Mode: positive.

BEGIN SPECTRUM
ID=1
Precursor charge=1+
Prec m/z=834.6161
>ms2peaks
'57.0704': 31 <C4H9+>
'71.0858': 31 <C5H11+>
'73.0651': 10 <C4H9O+>
'85.1013': 21 <C6H13+>
'87.0442': 15 <C4H7O2+>
'89.0598': 100 <C4H9O2+>
'117.0910': 10 <C6H13O2+>
'131.0702': 4 <C6H11O3+>
'133.0859': 53 <C6H13O3+>
'177.1122': 15 <C8H17O4+>
END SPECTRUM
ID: Likely formula C41H84O15 ([M+NH4]+, ion C41H88NO15+). (p = 0.83). Retention time: 280 s.
Candidates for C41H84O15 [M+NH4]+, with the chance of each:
  0.28 CCCCCCCCCCCCCOCCOCCOCCOCCOCCOCCOCCOCCOCCOCCOCCOCCOCCOCCO
  0.06 CC(C)CCCCCCCCCCOCCOCCOCCOCCOCCOCCOCCOCCOCCOCCOCCOCCOCCOCCO
  0.66 not listed

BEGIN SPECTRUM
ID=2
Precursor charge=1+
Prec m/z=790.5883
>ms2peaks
'57.0703': 30 <C4H9+>
'71.0858': 30 <C5H11+>
'73.0650': 9 <C4H9O+>
'85.1013': 19 <C6H13+>
'87.0441': 13 <C4H7O2+>
'89.0597': 100 <C4H9O2+>
'117.0909': 10 <C6H13O2+>
'131.0703': 3
'133.0858': 50 <C6H13O3+>
'177.1121': 13 <C8H17O4+>
END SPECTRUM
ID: Likely formula C39H80O14 ([M+NH4]+, ion C39H84NO14+). (p = 0.90). Retention time: 281 s.
Candidates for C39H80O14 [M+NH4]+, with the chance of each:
  0.26 CCCCCCCCCCCCCOCCOCCOCCOCCOCCOCCOCCOCCOCCOCCOCCOCCOCCO
  0.05 CC(C)CCCCCCCCCCOCCOCCOCCOCCOCCOCCOCCOCCOCCOCCOCCOCCOCCO
  0.69 not listed

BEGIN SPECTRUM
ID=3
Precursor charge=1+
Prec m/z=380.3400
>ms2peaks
'57.0704': 28 <C4H9+>
'71.0858': 27 <C5H11+>
'85.1013': 17 <C6H13+>
'89.0597': 100
'107.0702': 6 <C4H11O3+>
'133.0859': 38
'177.1122': 8
'195.1226': 30 <C8H19O5+>
'363.3108': 28 <C20H43O5+ (loss of NH3)>
'364.3141': 7
END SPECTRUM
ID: [M+NH4]+ of C20H42O5; probably 3,6,9,12-Tetraoxatetracosan-1-ol, CCCCCCCCCCCCOCCOCCOCCOCCO or a near isomer. (p = 0.75). Retention time: 282 s.
Candidates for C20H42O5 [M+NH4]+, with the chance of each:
  0.75 3,6,9,12-Tetraoxatetracosan-1-ol, CCCCCCCCCCCCOCCOCCOCCOCCO
  0.03 2-[2-[2-[2-(9-methylundecoxy)ethoxy]ethoxy]ethoxy]ethanol, CCC(C)CCCCCCCCOCCOCCOCCOCCO
  0.03 2-[2-[2-[2-(10-methylundecoxy)ethoxy]ethoxy]ethoxy]ethanol, CC(C)CCCCCCCCCOCCOCCOCCOCCO
  0.19 not listed

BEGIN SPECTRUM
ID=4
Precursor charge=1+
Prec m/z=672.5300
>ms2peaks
'57.0704': 46 <C4H9+>
'71.0858': 50 <C5H11+>
'73.0651': 8 <C4H9O+>
'85.1013': 32 <C6H13+>
'87.0442': 15 <C4H7O2+>
'89.0598': 100 <C4H9O2+>
'103.0390': 24 <C4H7O3+>
'117.0910': 8 <C6H13O2+>
'133.0859': 61 <C6H13O3+>
'177.1122': 17 <C8H17O4+>
END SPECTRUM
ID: [M+NH4]+ of C34H70O11; a weak lead is CCCCCCCCCCCCCCOCCOCCOCCOCCOCCOCCOCCOCCOCCOCCO or something close to it. (p = 0.58). Retention time: 285 s.
Candidates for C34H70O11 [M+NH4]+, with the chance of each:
  0.58 CCCCCCCCCCCCCCOCCOCCOCCOCCOCCOCCOCCOCCOCCOCCO
  0.42 not listed

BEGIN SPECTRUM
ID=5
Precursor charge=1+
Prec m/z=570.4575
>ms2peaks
'57.0704': 28 <C4H9+>
'71.0858': 29 <C5H11+>
'73.0651': 6 <C4H9O+>
'85.1013': 19 <C6H13+>
'87.0442': 5 <C4H7O2+>
'89.0598': 100 <C4H9O2+>
'117.0910': 4 <C6H13O2+>
'133.0859': 55 <C6H13O3+>
'177.1121': 16 <C8H17O4+>
'371.2275': 5 <C16H35O9+>
END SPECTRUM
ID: [M+NH4]+ of C29H60O9; a weak lead is CCCCCCCCCCCCCOCCOCCOCCOCCOCCOCCOCCOCCO or something close to it. (p = 0.52). Retention time: 286 s.
Candidates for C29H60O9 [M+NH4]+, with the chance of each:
  0.41 CCCCCCCCCCCCCOCCOCCOCCOCCOCCOCCOCCOCCO
  0.10 CC(C)CCCCCCCCCCOCCOCCOCCOCCOCCOCCOCCOCCO
  0.49 not listed

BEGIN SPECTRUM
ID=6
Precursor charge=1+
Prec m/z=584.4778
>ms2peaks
'57.0704': 44 <C4H9+>
'71.0858': 49 <C5H11+>
'85.1013': 35 <C6H13+>
'87.0441': 11 <C4H7O2+>
'89.0598': 100 <C4H9O2+>
'103.0390': 29 <C4H7O3+>
'117.0910': 7 <C6H13O2+>
'133.0859': 62 <C6H13O3+>
'177.1121': 18 <C8H17O4+>
'371.2280': 6 <C16H35O9+>
END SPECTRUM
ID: [M+NH4]+ of C30H62O9; a weak lead is CCCCCCCCCCCCCCOCCOCCOCCOCCOCCOCCOCCOCCO or something close to it. (p = 0.51). Retention time: 286 s.
Candidates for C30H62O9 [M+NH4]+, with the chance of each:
  0.51 CCCCCCCCCCCCCCOCCOCCOCCOCCOCCOCCOCCOCCO
  0.49 not listed

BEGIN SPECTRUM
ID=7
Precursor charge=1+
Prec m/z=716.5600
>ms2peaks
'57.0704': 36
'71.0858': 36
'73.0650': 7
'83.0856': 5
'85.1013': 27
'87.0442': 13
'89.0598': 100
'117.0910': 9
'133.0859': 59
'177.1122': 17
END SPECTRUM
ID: Low-mass fragments fit 89.0598 C4H9O2+, 87.0442 C4H7O2+, 85.1013 C6H13+, 71.0858 C5H11+, 57.0704 C4H9+. Possible markers: 89.0598 (polyethylene glycol unit). No formula scored well. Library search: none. Retention time: 288 s.

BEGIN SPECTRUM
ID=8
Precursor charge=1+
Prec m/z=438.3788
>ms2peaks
'57.0704': 26 <C4H9+>
'71.0858': 27 <C5H11+>
'85.1013': 19 <C6H13+>
'89.0597': 100
'90.0630': 4
'133.0858': 59
'151.0965': 5 <C6H15O4+>
'177.1121': 10
'239.1488': 37 <C10H23O6+>
'421.3522': 14 <C23H49O6+ (loss of NH3)>
END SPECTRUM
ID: Likely formula C23H48O6 ([M+NH4]+, ion C23H52NO6+). (p = 0.90). Retention time: 289 s.
Candidates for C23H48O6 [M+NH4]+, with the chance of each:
  0.30 2-[2-[2-[2-(2-tridecoxyethoxy)ethoxy]ethoxy]ethoxy]ethanol, CCCCCCCCCCCCCOCCOCCOCCOCCOCCO
  0.07 CCCCCCCCCCCC(C)OCCOCCOCCOCCOCCO (in silico)
  0.63 not listed

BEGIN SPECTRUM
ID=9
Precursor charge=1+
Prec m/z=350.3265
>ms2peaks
'57.0704': 41 <C4H9+>
'71.0858': 42 <C5H11+>
'85.1013': 28 <C6H13+>
'89.0598': 93
'90.0630': 4
'107.0703': 5 <C4H11O3+>
'133.0859': 21
'151.0965': 100 <C6H15O4+>
'152.0999': 7
'333.2996': 11 <C19H41O4+ (loss of NH3)>
END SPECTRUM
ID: [M+NH4]+ of C19H40O4; a weak lead is 2-[2-(2-tridecoxyethoxy)ethoxy]ethanol, CCCCCCCCCCCCCOCCOCCOCCO or something close to it. Class: Organooxygen compounds. (p = 0.59). Retention time: 289 s.
Candidates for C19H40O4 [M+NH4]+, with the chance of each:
  0.59 2-[2-(2-tridecoxyethoxy)ethoxy]ethanol, CCCCCCCCCCCCCOCCOCCOCCO
  0.07 2-[2-[2-(11-methyldodecoxy)ethoxy]ethoxy]ethanol, CC(C)CCCCCCCCCCOCCOCCOCCO
  0.34 not listed

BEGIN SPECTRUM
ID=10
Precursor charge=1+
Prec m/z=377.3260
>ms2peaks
'57.0704': 38 <C4H9+>
'71.0858': 38 <C5H11+>
'85.1013': 23 <C6H13+>
'89.0598': 100
'90.0630': 4
'107.0703': 6 <C4H11O3+>
'133.0859': 41
'151.0965': 9 <C6H15O4+>
'177.1122': 8
'195.1226': 41 <C8H19O5+>
END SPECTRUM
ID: [M+H]+ of C21H44O5; a weak lead is 2-[2-[2-(2-tridecoxyethoxy)ethoxy]ethoxy]ethanol, CCCCCCCCCCCCCOCCOCCOCCOCCO or something close to it. Class: Organooxygen compounds. (p = 0.58). Retention time: 289 s.
Candidates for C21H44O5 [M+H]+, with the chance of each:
  0.58 2-[2-[2-(2-tridecoxyethoxy)ethoxy]ethoxy]ethanol, CCCCCCCCCCCCCOCCOCCOCCOCCO
  0.42 not listed

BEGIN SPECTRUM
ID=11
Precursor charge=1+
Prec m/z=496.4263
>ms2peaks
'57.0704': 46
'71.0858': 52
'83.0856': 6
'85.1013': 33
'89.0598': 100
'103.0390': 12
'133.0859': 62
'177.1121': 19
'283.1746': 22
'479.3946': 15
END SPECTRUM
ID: Low-mass fragments fit 103.0390 C4H7O3+, 89.0598 C4H9O2+, 85.1013 C6H13+, 83.0856 C6H11+, 71.0858 C5H11+, 57.0704 C4H9+. Possible markers: 89.0598 (polyethylene glycol unit). No formula scored well. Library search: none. Retention time: 289 s.

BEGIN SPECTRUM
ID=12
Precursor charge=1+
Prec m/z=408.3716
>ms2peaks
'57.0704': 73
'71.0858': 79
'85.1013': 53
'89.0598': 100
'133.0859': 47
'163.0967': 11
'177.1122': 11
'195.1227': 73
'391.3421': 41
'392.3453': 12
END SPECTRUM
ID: Low-mass fragments fit 89.0598 C4H9O2+, 85.1013 C6H13+, 71.0858 C5H11+, 57.0704 C4H9+. Possible markers: 89.0598 (polyethylene glycol unit). No formula scored well. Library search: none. Retention time: 290 s.

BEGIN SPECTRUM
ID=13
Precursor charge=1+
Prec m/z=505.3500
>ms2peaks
'55.0548': 18 <C4H7+>
'57.0704': 13 <C4H9+>
'59.0497': 16 <C3H7O+>
'73.0651': 100 <C4H9O+>
'81.0702': 13 <C6H9+>
'87.0441': 19 <C4H7O2+>
'89.0600': 14
'109.1011': 15 <C8H13+>
'233.1150': 41
'505.3529': 83 <C30H49O6+ (precursor)>
END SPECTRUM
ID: Ion formula probably C30H49O6+. A better scan would help confirm this. (p = 0.75). Retention time: 293 s.

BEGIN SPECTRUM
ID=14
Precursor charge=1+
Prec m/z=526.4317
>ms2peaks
'57.0704': 24 <C4H9+>
'71.0858': 23 <C5H11+>
'85.1013': 15 <C6H13+>
'87.0442': 5 <C4H7O2+>
'89.0598': 100
'99.0441': 6 <C5H7O2+>
'133.0859': 58
'177.1123': 16
'327.2011': 13 <C14H31O8+>
'509.4053': 5 <C27H57O8+ (loss of NH3)>
END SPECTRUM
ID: [M+NH4]+ of C27H56O8; a weak lead is CCCCCCCCCCCCCOCCOCCOCCOCCOCCOCCOCCO or something close to it. Class: Organooxygen compounds. (p = 0.67). Retention time: 294 s.
Candidates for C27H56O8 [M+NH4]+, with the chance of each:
  0.67 CCCCCCCCCCCCCOCCOCCOCCOCCOCCOCCOCCO
  0.04 CC(C)CCCCCCCCCCOCCOCCOCCOCCOCCOCCOCCO
  0.29 not listed

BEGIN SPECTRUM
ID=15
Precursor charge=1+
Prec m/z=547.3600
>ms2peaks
'57.0340': 12 <C3H5O+>
'59.0496': 42 <C3H7O+>
'69.0702': 7 <C5H9+>
'81.0701': 8 <C6H9+>
'95.0856': 8 <C7H11+>
'97.0648': 11 <C6H9O+>
'109.1014': 7 <C8H13+>
'115.0754': 50 <C6H11O2+>
'117.0909': 11 <C6H13O2+>
'547.3583': 100 <C30H52NaO7+ (precursor)>
END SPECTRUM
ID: Ion formula probably C30H52NaO7+. This spectrum alone may not be enough to confirm it. (p = 0.52). Retention time: 297 s.

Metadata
Organism: Homo sapiens
Mass spectrometer: Q Exactive
This injection: time: day 1; method: C18 reverse phase, positive ESI, Q Exactive; extract: ethanol-water (9:1); material: arm skin swab
Tags: SEED, untargeted metabolomics, fecal
